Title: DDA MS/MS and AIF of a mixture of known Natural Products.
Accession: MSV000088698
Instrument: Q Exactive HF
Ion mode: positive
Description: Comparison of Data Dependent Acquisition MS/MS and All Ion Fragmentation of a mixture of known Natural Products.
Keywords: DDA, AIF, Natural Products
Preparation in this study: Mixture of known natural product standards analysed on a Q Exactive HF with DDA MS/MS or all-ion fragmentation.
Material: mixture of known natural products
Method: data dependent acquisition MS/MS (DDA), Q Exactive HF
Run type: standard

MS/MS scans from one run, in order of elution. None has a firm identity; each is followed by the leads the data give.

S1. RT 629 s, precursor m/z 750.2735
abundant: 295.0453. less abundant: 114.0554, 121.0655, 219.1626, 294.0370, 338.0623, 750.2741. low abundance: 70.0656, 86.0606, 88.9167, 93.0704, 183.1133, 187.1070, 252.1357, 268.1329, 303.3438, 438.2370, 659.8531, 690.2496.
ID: By mass alone: 114.0554 C5H8NO2+, 93.0704 C7H9+, 70.0656 C4H8N+. No confident formula. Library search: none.

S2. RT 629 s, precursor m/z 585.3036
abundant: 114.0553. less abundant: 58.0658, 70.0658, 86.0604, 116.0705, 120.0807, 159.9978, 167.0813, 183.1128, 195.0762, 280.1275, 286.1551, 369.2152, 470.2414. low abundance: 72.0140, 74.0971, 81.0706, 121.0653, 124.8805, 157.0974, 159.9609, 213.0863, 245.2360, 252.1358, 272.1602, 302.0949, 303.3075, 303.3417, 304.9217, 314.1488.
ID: By mass alone: 167.0813 C8H11N2O2+, 157.0974 C7H13N2O2+, 121.0653 C8H9O+, 120.0807 C8H10N+, 116.0705 C5H10NO2+, 114.0553 C5H8NO2+, 86.0604 C4H8NO+. Commonly read as 120.0807 (phenylalanine immonium), though other structures fit. No confident formula. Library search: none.

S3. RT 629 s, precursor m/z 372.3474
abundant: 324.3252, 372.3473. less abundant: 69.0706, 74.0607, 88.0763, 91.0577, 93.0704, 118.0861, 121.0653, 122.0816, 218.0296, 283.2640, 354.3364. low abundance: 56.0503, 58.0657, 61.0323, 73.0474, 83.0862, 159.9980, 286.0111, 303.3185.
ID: Composition C22H46NO3+; not identified further.
Annotated peaks: m/z 56.0503 C3H6N+ | m/z 58.0657 C3H8N+ | m/z 69.0706 C5H9+ | m/z 74.0607 C3H8NO+ | m/z 83.0862 C6H11+ | m/z 88.0763 C4H10NO+ | m/z 93.0704 C7H9+ | m/z 118.0861 C5H12NO2+ | m/z 121.0653 C8H9O+ | m/z 122.0816 C4H12NO3+ | m/z 283.2640 C18H35O2+ (loss of C4H11NO) | m/z 354.3364 C22H44NO2+ (loss of H2O) | m/z 372.3473 precursor

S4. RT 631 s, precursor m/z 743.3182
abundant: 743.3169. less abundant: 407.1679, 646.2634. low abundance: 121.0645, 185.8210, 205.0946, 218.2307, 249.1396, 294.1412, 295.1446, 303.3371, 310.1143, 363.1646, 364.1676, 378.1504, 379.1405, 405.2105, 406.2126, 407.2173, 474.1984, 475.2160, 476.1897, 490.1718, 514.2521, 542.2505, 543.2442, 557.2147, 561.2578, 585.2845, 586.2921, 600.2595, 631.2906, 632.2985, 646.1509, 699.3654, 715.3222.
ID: By mass alone: 121.0645 C8H9O+. Tentative formulas, best first: C42H51N2O6S2+ (95% of fragment height). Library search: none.

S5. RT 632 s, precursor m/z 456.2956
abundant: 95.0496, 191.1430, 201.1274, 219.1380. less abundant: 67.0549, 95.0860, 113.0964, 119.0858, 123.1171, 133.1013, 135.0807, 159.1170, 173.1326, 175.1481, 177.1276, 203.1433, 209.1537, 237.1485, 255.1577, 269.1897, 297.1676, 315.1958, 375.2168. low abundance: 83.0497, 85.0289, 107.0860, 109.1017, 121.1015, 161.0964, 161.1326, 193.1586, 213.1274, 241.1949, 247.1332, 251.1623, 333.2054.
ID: Tentatively C=CC1(C)CC(=O)C2(O)C(C)(O1)C(OC(=O)CCC)C(O)C1C(C)(C)CCC(O)C12C or a related isomer (C24H38O7, [M+NH4]+).
Annotated peaks: m/z 67.0549 C5H7+ | m/z 83.0497 C5H7O+ | m/z 85.0289 C4H5O2+ | m/z 95.0496 C6H7O+ | m/z 95.0860 C7H11+ | m/z 107.0860 C8H11+ | m/z 109.1017 C8H13+ | m/z 113.0964 C7H13O+ | m/z 119.0858 C9H11+ | m/z 121.1015 C9H13+ | m/z 123.1171 C9H15+ | m/z 133.1013 C10H13+ | m/z 135.0807 C9H11O+ | m/z 159.1170 C12H15+ | m/z 161.0964 C11H13O+ | m/z 161.1326 C12H17+ | m/z 173.1326 C13H17+ | m/z 175.1481 C13H19+ | m/z 177.1276 C12H17O+ | m/z 191.1430 C13H19O+ | m/z 193.1586 C13H21O+ | m/z 201.1274 C14H17O+ | m/z 203.1433 C14H19O+ | m/z 209.1537 C13H21O2+ | m/z 213.1274 C15H17O+ | m/z 219.1380 C14H19O2+ | m/z 237.1485 C14H21O3+ | m/z 241.1949 C18H25+ | m/z 247.1332 C15H19O3+ | m/z 375.2168 C22H31O5+ (loss of C2H11NO2)

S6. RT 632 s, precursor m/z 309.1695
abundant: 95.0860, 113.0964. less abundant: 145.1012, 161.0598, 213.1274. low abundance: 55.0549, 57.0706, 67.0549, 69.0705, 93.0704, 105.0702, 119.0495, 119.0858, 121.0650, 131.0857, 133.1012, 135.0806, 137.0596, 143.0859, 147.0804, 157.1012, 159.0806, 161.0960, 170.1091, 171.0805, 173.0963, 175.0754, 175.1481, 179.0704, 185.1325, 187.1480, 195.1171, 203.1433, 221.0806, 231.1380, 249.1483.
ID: C17H25O5+; most likely C17H24O5 as [M+H]+. No structure assigned.
Annotated peaks: m/z 67.0549 C5H7+ | m/z 95.0860 C7H11+ | m/z 113.0964 C7H13O+ (loss of C10H12O4) | m/z 119.0495 C8H7O+ (loss of C9H18O4) | m/z 119.0858 C9H11+ (loss of C8H14O5) | m/z 131.0857 C10H11+ (loss of C7H14O5) | m/z 145.1012 C11H13+ (loss of C6H12O5) | m/z 161.0598 C10H9O2+ (loss of C7H16O3) | m/z 161.0960 C11H13O+ (loss of C6H12O4) | m/z 179.0704 C10H11O3+ (loss of C7H14O2) | m/z 185.1325 C14H17+ (loss of C3H8O5) | m/z 187.1480 C14H19+ (loss of C3H6O5) | m/z 195.1171 C15H15+ (loss of C2H10O5) | m/z 203.1433 C14H19O+ (loss of C3H6O4) | m/z 213.1274 C15H17O+ (loss of C2H8O4) | m/z 231.1380 C15H19O2+ (loss of C2H6O3) | m/z 249.1483 C15H21O3+ (loss of C2H4O2)

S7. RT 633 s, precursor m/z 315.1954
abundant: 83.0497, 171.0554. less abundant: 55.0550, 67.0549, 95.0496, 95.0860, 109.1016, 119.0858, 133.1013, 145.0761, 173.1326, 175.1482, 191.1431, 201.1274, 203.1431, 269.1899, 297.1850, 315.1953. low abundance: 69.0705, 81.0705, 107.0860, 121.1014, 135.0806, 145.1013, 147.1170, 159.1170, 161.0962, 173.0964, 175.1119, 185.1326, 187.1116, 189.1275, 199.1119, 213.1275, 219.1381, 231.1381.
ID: Composition C20H27O3+; not identified further.
Annotated peaks: m/z 55.0550 C4H7+ | m/z 67.0549 C5H7+ | m/z 69.0705 C5H9+ | m/z 81.0705 C6H9+ | m/z 83.0497 C5H7O+ | m/z 95.0496 C6H7O+ | m/z 95.0860 C7H11+ | m/z 107.0860 C8H11+ | m/z 109.1016 C8H13+ | m/z 119.0858 C9H11+ (loss of C11H16O3) | m/z 121.1014 C9H13+ (loss of C11H14O3) | m/z 133.1013 C10H13+ (loss of C10H14O3) | m/z 135.0806 C9H11O+ (loss of C11H16O2) | m/z 145.1013 C11H13+ (loss of C9H14O3) | m/z 147.1170 C11H15+ (loss of C9H12O3) | m/z 159.1170 C12H15+ (loss of C8H12O3) | m/z 161.0962 C11H13O+ (loss of C9H14O2) | m/z 173.0964 C12H13O+ (loss of C8H14O2) | m/z 173.1326 C13H17+ (loss of C7H10O3) | m/z 175.1119 C12H15O+ (loss of C8H12O2) | m/z 175.1482 C13H19+ (loss of C7H8O3) | m/z 185.1326 C14H17+ (loss of C6H10O3) | m/z 187.1116 C13H15O+ (loss of C7H12O2) | m/z 189.1275 C13H17O+ (loss of C7H10O2) | m/z 191.1431 C13H19O+ (loss of C7H8O2) | m/z 199.1119 C14H15O+ (loss of C6H12O2) | m/z 201.1274 C14H17O+ (loss of C6H10O2) | m/z 203.1431 C14H19O+ (loss of C6H8O2) | m/z 213.1275 C15H17O+ (loss of C5H10O2) | m/z 219.1381 C14H19O2+ (loss of C6H8O) | m/z 231.1381 C15H19O2+ (loss of C5H8O) | m/z 269.1899 C19H25O+ (loss of CH2O2) | m/z 297.1850 C20H25O2+ (loss of H2O) | m/z 315.1953 precursor

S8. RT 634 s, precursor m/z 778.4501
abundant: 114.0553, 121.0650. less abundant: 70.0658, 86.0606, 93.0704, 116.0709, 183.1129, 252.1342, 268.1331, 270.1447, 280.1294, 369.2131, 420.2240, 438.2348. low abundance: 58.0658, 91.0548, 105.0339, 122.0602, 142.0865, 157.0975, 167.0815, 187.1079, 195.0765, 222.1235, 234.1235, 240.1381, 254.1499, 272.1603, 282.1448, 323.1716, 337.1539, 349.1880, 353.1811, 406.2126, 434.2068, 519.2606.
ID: By mass alone: 167.0815 C8H11N2O2+, 157.0975 C7H13N2O2+, 121.0650 C8H9O+, 116.0709 C5H10NO2+, 114.0553 C5H8NO2+, 93.0704 C7H9+, 86.0606 C4H8NO+. No confident formula. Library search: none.

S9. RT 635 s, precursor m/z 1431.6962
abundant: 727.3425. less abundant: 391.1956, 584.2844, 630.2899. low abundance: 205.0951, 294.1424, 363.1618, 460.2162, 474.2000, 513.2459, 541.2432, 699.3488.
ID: Tentative composition C74H96N12NaO16+. Much of the strong signal is not assigned to this ion.

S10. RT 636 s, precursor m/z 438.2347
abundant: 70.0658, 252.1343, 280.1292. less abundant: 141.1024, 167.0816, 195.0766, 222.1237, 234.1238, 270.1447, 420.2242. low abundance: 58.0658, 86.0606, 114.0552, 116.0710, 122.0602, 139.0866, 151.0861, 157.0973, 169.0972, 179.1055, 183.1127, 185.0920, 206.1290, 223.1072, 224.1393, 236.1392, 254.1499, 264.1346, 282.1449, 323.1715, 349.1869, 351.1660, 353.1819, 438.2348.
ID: C20H32N5O6+; most likely C20H31N5O6 as [M+H]+. No structure assigned.
Structure candidates for C20H31N5O6 [M+H]+, most likely first: 23% CC1NC(=O)C(C)N(C)C(=O)C2CCCN2C(=O)C(N)COC(=O)C2CCCN2C1=O | 77% other
Annotated peaks: m/z 58.0658 C3H8N+ | m/z 70.0658 C4H8N+ | m/z 114.0552 C5H8NO2+ | m/z 116.0710 C5H10NO2+ | m/z 139.0866 C7H11N2O+ | m/z 141.1024 C7H13N2O+ | m/z 157.0973 C7H13N2O2+ | m/z 167.0816 C8H11N2O2+ | m/z 169.0972 C8H13N2O2+ | m/z 185.0920 C8H13N2O3+ | m/z 195.0766 C9H11N2O3+ | m/z 222.1237 C11H16N3O2+ | m/z 234.1238 C12H16N3O2+ | m/z 236.1392 C12H18N3O2+ | m/z 252.1343 C12H18N3O3+ (loss of C8H14N2O3) | m/z 254.1499 C12H20N3O3+ (loss of C8H12N2O3) | m/z 270.1447 C12H20N3O4+ (loss of C8H12N2O2) | m/z 280.1292 C13H18N3O4+ (loss of C7H14N2O2) | m/z 282.1449 C13H20N3O4+ (loss of C7H12N2O2) | m/z 349.1869 C17H25N4O4+ (loss of C3H7NO2) | m/z 351.1660 C16H23N4O5+ (loss of C4H9NO) | m/z 353.1819 C16H25N4O5+ (loss of C4H7NO) | m/z 420.2242 C20H30N5O5+ (loss of H2O) | m/z 438.2348 precursor

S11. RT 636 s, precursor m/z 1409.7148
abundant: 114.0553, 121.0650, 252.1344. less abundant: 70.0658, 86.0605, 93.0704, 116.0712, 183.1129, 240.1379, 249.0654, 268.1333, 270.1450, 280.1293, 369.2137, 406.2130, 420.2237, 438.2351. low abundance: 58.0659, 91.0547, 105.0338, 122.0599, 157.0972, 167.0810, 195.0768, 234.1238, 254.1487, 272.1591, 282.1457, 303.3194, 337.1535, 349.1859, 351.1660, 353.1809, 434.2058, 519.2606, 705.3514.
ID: Tentatively Antibiotic A-54556B, CC=CC=CC=CC(=O)NC(Cc1ccccc1)C(=O)NC1COC(=O)C2CCCN2C(=O)C(C)NC(=O)C(C)N(C)C(=O)C2CCCN2C1=O or a related isomer (C37H48N6O8, [2M+H]+). Likely class: Peptidomimetics. This ion alone may not settle the call.
Annotated peaks: m/z 58.0659 C3H8N+ | m/z 70.0658 C4H8N+ | m/z 86.0605 C4H8NO+ | m/z 91.0547 C7H7+ | m/z 93.0704 C7H9+ | m/z 105.0338 C7H5O+ | m/z 114.0553 C5H8NO2+ | m/z 116.0712 C5H10NO2+ | m/z 121.0650 C8H9O+ | m/z 157.0972 C7H13N2O2+ | m/z 167.0810 C8H11N2O2+ | m/z 183.1129 C9H15N2O2+ | m/z 195.0768 C9H11N2O3+ | m/z 234.1238 C12H16N3O2+ | m/z 240.1379 C16H18NO+ | m/z 249.0654 C15H9N2O2+ | m/z 252.1344 C12H18N3O3+ | m/z 268.1333 C17H18NO2+ | m/z 270.1450 C12H20N3O4+ | m/z 280.1293 C13H18N3O4+ | m/z 349.1859 C16H29O8+ | m/z 369.2137 C17H29N4O5+ | m/z 406.2130 C24H28N3O3+ | m/z 434.2058 C21H24N9O2+

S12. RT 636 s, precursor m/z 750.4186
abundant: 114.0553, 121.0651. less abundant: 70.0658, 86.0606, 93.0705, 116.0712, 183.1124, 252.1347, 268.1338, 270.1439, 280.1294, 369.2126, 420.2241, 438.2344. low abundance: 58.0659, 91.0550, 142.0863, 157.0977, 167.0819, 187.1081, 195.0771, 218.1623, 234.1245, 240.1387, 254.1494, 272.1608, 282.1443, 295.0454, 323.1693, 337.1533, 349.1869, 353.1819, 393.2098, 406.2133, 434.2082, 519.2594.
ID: Tentative composition C39H56N7O8+.
Annotated peaks: m/z 58.0659 C3H8N+ | m/z 70.0658 C4H8N+ | m/z 86.0606 C4H8NO+ | m/z 93.0705 C7H9+ | m/z 114.0553 C5H8NO2+ | m/z 116.0712 C5H10NO2+ | m/z 121.0651 C8H9O+ | m/z 157.0977 C7H13N2O2+ | m/z 167.0819 C8H11N2O2+ | m/z 183.1124 C9H15N2O2+ | m/z 195.0771 C9H11N2O3+ | m/z 218.1623 C8H20N5O2+ | m/z 234.1245 C12H16N3O2+ | m/z 240.1387 C16H18NO+ | m/z 252.1347 C12H18N3O3+ | m/z 254.1494 C12H20N3O3+ | m/z 268.1338 C17H18NO2+ | m/z 270.1439 C10H18N6O3+• | m/z 272.1608 C12H22N3O4+ | m/z 280.1294 C13H18N3O4+ | m/z 282.1443 C13H20N3O4+ | m/z 295.0454 C13H11O8+ | m/z 406.2133 C24H28N3O3+ | m/z 420.2241 C20H30N5O5+ | m/z 438.2344 C20H32N5O6+

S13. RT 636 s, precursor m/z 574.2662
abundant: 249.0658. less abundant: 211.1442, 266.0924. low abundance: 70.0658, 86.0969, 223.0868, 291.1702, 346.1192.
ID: Tentative composition C31H36N5O6+.
Annotated peaks: m/z 70.0658 C4H8N+ | m/z 211.1442 C11H19N2O2+ | m/z 223.0868 C14H11N2O+ | m/z 249.0658 C15H9N2O2+ | m/z 266.0924 C15H12N3O2+ | m/z 346.1192 C20H16N3O3+

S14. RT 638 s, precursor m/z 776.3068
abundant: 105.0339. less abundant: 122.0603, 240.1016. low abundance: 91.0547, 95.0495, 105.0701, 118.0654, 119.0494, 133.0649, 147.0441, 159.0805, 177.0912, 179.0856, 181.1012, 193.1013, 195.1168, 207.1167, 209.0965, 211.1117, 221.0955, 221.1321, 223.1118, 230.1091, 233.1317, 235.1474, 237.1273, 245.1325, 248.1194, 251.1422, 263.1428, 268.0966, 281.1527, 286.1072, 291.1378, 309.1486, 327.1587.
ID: Tentative composition C45H46NO11+.
Structure candidates, most likely first: 14% CC(=O)OC1C2=C(C)C(OC(=O)C(O)C(NC(=O)c3ccccc3)c3ccccc3)CC(O)(C(OC(=O)c3ccccc3)c3ccccc3C1OC(C)=O)C2(C)C as [M+H]+ | 7% C=C1C2=CC(=O)C3(C)C(O)CC4OCC4(OC(C)=O)C3C(OC(=O)c3ccccc3)C(O)(CC1OC(=O)C(O)C(NC(=O)c1ccccc1)c1ccccc1)C2(C)C as [M+H-H2O]+ | 79% other
Annotated peaks: m/z 91.0547 C7H7+ | m/z 105.0339 C7H5O+ | m/z 105.0701 C8H9+ | m/z 118.0654 C8H8N+ | m/z 119.0494 C8H7O+ | m/z 122.0603 C7H8NO+ | m/z 133.0649 C9H9O+ | m/z 159.0805 C11H11O+ | m/z 193.1013 C15H13+ | m/z 237.1273 C17H17O+ | m/z 240.1016 C15H14NO2+ | m/z 263.1428 C19H19O+ | m/z 291.1378 C20H19O2+ | m/z 309.1486 C20H21O3+

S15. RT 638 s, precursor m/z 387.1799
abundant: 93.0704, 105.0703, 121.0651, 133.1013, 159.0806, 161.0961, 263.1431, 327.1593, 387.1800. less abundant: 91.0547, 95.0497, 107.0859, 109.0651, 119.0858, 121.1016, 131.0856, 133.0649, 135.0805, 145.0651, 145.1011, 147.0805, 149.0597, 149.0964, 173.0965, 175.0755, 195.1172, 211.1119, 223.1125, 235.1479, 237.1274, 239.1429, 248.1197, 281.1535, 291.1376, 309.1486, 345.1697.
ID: C22H27O6+; most likely C22H26O6 as [M+H]+. No structure assigned.
Annotated peaks: m/z 91.0547 C7H7+ | m/z 93.0704 C7H9+ | m/z 95.0497 C6H7O+ | m/z 105.0703 C8H9+ | m/z 107.0859 C8H11+ | m/z 109.0651 C7H9O+ | m/z 119.0858 C9H11+ | m/z 121.0651 C8H9O+ | m/z 121.1016 C9H13+ | m/z 131.0856 C10H11+ | m/z 133.0649 C9H9O+ | m/z 133.1013 C10H13+ | m/z 135.0805 C9H11O+ | m/z 145.0651 C10H9O+ | m/z 145.1011 C11H13+ | m/z 147.0805 C10H11O+ | m/z 149.0597 C9H9O2+ | m/z 149.0964 C10H13O+ | m/z 159.0806 C11H11O+ | m/z 161.0961 C11H13O+ | m/z 173.0965 C12H13O+ | m/z 175.0755 C11H11O2+ | m/z 195.1172 C15H15+ (loss of C7H12O6) | m/z 211.1119 C15H15O+ (loss of C7H12O5) | m/z 223.1125 C16H15O+ (loss of C6H12O5) | m/z 235.1479 C18H19+ (loss of C4H8O6) | m/z 237.1274 C17H17O+ (loss of C5H10O5) | m/z 239.1429 C17H19O+ (loss of C5H8O5) | m/z 248.1197 C18H16O+• | m/z 263.1431 C19H19O+ (loss of C3H8O5) | m/z 281.1535 C19H21O2+ (loss of C3H6O4) | m/z 291.1376 C20H19O2+ (loss of C2H8O4) | m/z 309.1486 C20H21O3+ (loss of C2H6O3) | m/z 327.1593 C20H23O4+ (loss of C2H4O2) | m/z 345.1697 C20H25O5+ (loss of C2H2O) | m/z 387.1800 precursor

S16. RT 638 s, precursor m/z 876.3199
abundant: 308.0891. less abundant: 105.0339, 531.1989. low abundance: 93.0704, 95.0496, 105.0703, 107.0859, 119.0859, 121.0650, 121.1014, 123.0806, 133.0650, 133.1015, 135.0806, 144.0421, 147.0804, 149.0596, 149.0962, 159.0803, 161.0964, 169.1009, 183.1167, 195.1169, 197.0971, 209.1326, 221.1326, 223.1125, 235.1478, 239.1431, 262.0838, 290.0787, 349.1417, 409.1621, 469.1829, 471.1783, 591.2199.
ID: Tentatively Paclitaxel, CC(=O)OC1C(=O)C2(C)C(O)CC3OCC3(OC(C)=O)C2C(OC(=O)c2ccccc2)C2(O)CC(OC(=O)C(O)C(NC(=O)c3ccccc3)c3ccccc3)C(C)=C1C2(C)C (C47H51NO14, [M+Na]+). Likely class: Prenol lipids.
Structure candidates for C47H51NO14 [M+Na]+, most likely first: 56% Paclitaxel, CC(=O)OC1C(=O)C2(C)C(O)CC3OCC3(OC(C)=O)C2C(OC(=O)c2ccccc2)C2(O)CC(OC(=O)C(O)C(NC(=O)c3ccccc3)c3ccccc3)C(C)=C1C2(C)C | 5% CC(=O)OC1C(=O)C2(C)C(O)CC3OCC3(OC(=O)c3ccccc3)C2C(OC(C)=O)C2(O)CC(OC(=O)C(O)C(NC(=O)c3ccccc3)c3ccccc3)C(C)=C1C2(C)C | 4% CC(=O)OC1C(=O)C2(C)C(O)CC(OC(C)=O)C3(CO3)C2C(OC(=O)c2ccccc2)C2(O)CC(OC(=O)C(O)C(NC(=O)c3ccccc3)c3ccccc3)C(C)=C1C2(C)C | 35% other
Annotated peaks: m/z 105.0339 C7H5O+ | m/z 105.0703 C8H9+ | m/z 133.0650 C9H9O+ | m/z 144.0421 C7H7NNaO+ | m/z 290.0787 C16H13NNaO3+ | m/z 308.0891 C16H15NNaO4+ | m/z 409.1621 C22H26NaO6+ | m/z 531.1989 C29H32NaO8+ | m/z 591.2199 C31H36NaO10+
